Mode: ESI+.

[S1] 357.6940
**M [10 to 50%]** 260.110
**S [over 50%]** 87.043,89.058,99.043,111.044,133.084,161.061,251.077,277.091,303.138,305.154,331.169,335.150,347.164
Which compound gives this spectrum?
Fragments with one fitting formula: 87.043 C4H7O2+. Retention 4.0 min.

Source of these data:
Source given for the study: food fermentation metagenome
MS platform: maXis
Preparation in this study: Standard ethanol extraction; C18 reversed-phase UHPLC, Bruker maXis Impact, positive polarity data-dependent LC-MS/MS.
Food description: yogurt sample; oikos; Costco
Dose: 14 uL injection
Method: maXis Impact, C18 RP-UHPLC, positive mode LC-MS/MS
Material: Yogurt_plain_NS_as_to_type_of_milk
Extract: ethanol
Title: GFOP - Food - Plate4 fermented
MassIVE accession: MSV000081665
